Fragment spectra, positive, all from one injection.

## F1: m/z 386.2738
strong (>30%): 369.2501 [C17H37O8+] 386.2760 [C17H40NO8+ precursor]
medium (5-30%): 89.0595 [C4H9O2+] 131.1072 [C7H15O2+] 132.1125 133.0886 175.1338 [C9H19O3+] 177.1131 [C8H17O4+] 200.0756 [C5H14NO7+] 214.0507 221.1413 248.8492 297.0530 303.0448 308.0766 318.0553 322.8918 324.8882 325.2215 [C15H33O7+] 327.1926 328.2092 329.1987 347.1619 357.9115 365.2032 370.2547 371.2381 372.9330
Call: Best ion formula, uncertain: C17H40NO8+. Another ion of the same compound would help confirm this. (p = 0.68). RT 3.3 min.

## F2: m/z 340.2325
strong (>30%): 89.0586 [C4H9O2+] 133.0854 [C6H13O3+] 177.1120 [C8H17O4+] 323.2044 [C15H31O7+]
medium (5-30%): 98.1074 99.1142 107.0697 [C4H11O3+] 112.0804 134.0889 166.8830 167.1451 173.1611 175.0986 178.1161 219.1244 221.0911 221.1433 229.1202 237.1301 239.0688 254.1014 265.1631 [C12H25O6+] 272.1016 283.1769 285.1821 286.1632 297.9721 324.2039 [C14H30NO7+]
Call: Best ion formula, uncertain: C15H34NO7+. The call may need more than this one scan. (p = 0.51). RT 3.4 min.
Candidates for C15H30O7 [M+NH4]+, with the chance of each: 11% C=CCOCCOCCOCCOCCOCCOCCO | 89% none of these

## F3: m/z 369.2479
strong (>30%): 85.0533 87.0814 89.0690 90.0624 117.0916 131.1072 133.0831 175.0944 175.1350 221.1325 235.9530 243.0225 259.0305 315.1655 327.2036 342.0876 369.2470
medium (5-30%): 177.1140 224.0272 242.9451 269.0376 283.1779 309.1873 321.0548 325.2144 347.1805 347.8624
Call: Best ion formula, uncertain: C17H37O8+. A better scan would help confirm this. Some main peaks are unassigned, so the spectrum may be mixed. RT 3.4 min.

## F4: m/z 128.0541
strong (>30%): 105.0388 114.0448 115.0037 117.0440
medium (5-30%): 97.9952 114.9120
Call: Best ion formula, uncertain: C6H10NS+. A better scan would help confirm this. Some main peaks are unassigned, so the spectrum may be mixed. RT 1.0 min.

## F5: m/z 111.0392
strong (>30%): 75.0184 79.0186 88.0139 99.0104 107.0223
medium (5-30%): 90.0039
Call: Mass differences fit 2 H2O to 75.0184. RT 2.2 min.

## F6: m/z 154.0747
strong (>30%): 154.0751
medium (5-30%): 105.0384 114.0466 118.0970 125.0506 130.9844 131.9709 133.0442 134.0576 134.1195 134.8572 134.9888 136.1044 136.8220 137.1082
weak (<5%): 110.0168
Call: Mass differences fit HCl to 118.0970. Fragments with one fitting formula: 118.0970 C4H12N3O+. RT 1.2 min.

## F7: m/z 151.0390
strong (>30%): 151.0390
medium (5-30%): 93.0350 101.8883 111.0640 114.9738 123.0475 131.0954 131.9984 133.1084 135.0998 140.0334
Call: Best ion formula, uncertain: C8H7O3+. RT 3.2 min.

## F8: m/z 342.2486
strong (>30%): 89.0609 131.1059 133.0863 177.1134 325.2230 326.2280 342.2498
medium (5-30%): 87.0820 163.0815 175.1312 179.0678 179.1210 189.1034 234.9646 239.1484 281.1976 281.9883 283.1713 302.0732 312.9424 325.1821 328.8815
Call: Mass differences fit NH3 to 325.2230. Fragments with one fitting formula: 89.0609 C4H9O2+. Possible markers: 89.0609 (polyethylene glycol unit). RT 3.2 min.

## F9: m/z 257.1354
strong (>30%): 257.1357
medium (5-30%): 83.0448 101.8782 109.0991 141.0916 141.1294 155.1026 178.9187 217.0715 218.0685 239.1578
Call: Best ion formula, uncertain: C11H22NaO5+. Another ion of the same compound would help confirm this. RT 3.1 min.

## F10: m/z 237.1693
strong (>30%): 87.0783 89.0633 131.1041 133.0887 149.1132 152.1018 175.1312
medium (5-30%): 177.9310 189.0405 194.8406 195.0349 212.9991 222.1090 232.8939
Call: Best ion formula, uncertain: C11H25O5+. Some main peaks are unassigned, so the spectrum may be mixed. RT 3.0 min.

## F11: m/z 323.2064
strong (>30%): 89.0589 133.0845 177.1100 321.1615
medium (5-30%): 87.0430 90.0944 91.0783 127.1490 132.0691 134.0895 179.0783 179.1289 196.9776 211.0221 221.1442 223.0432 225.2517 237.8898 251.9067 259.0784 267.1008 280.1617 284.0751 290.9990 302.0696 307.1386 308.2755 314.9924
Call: Fragments with one fitting formula: 127.1490 C9H19+, 89.0589 C4H9O2+, 87.0430 C4H7O2+. Possible markers: 89.0589 (polyethylene glycol unit). RT 3.4 min.

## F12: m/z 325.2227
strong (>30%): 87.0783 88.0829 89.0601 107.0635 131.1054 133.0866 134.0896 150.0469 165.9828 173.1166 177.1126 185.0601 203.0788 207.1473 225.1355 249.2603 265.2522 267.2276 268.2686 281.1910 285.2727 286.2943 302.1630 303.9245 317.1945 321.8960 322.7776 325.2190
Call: Fragments with one fitting formula: 89.0601 C4H9O2+. Possible markers: 89.0601 (polyethylene glycol unit). RT 3.3 min.

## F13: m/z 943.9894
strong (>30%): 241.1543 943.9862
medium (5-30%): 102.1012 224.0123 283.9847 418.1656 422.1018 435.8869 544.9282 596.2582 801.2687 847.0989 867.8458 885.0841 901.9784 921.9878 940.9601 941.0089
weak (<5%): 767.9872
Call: Mass differences fit C2H2O to 901.9784. Fragments with one fitting formula: 102.1012 C4H12N3+. RT 2.1 min.

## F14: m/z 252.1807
strong (>30%): 89.0587 [C4H9O2+] 133.0864 [C6H13O3+] 177.1113 [C8H17O4+] 235.1569
medium (5-30%): 85.1027 90.0634 90.1227 107.0708 [C4H11O3+] 107.1045 131.0658 151.0933 169.0781 169.8649 174.9470 175.0995 177.1548 188.0031 196.1247 205.1377 210.9960 211.9877 212.9555 234.7786 236.1483 [C10H22NO5+] 238.0369 250.2812
weak (<5%): 178.1378
Call: Best ion formula, uncertain: C11H26NO5+. (p = 0.77). RT 3.1 min.

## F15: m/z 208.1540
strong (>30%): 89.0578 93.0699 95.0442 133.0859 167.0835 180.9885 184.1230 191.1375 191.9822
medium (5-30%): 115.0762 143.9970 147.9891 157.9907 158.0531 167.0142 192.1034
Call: No annotation. RT 2.9 min.

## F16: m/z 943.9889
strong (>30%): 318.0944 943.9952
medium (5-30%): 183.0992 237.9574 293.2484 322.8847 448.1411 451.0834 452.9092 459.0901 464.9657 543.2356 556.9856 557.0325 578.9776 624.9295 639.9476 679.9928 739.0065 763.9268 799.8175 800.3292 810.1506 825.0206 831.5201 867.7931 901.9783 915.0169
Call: Mass differences fit C2H2O to 901.9783, C6H12O6 to 763.9268. RT 3.2 min.

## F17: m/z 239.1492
strong (>30%): 89.0594 [C4H9O2+] 133.0863 [C6H13O3+] 239.1488 [C10H23O6+ precursor]
medium (5-30%): 130.9861 131.0680 139.1197 177.1140 178.1139 181.0845 191.0547 195.1207 196.9832 197.0110 197.9861 211.0191
Call: Tentatively pentaethylene glycol, OCCOCCOCCOCCOCCO (C10H22O6, [M+H]+). (p = 0.54). RT 3.3 min.
Candidates for C10H22O6 [M+H]+, with the chance of each: 54% pentaethylene glycol, OCCOCCOCCOCCOCCO | 46% none of these

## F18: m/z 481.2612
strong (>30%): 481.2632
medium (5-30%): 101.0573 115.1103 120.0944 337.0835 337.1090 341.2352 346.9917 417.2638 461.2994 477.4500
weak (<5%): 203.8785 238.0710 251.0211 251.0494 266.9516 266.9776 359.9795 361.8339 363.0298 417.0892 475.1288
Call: Ion formula C20H42NaO11+; adduct and structure open. Another ion of the same compound would help confirm this. RT 2.8 min.

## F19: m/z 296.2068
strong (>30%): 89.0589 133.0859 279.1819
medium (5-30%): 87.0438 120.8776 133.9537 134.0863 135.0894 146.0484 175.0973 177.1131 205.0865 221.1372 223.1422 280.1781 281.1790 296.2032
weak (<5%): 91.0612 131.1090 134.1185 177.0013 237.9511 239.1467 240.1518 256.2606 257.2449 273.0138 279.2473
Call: Formula candidates: C13H30NO6+ 0.76. Top candidate: [M+NH4]+ of C13H26O6. Under C13H30NO6+: main product ions: 279.1819 C13H27O6+, 239.1467 C10H23O6+, 221.1372 C10H21O5+, 177.1131 C8H17O4+, 133.0859 C6H13O3+, 89.0589 C4H9O2+, 87.0438 C4H7O2+. RT 3.3 min.

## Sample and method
Source given for the study: Homo sapiens
Acquired on: maXis
Method: UPLC-Q-TOF maXis positive mode
Material: personal beauty product
Title: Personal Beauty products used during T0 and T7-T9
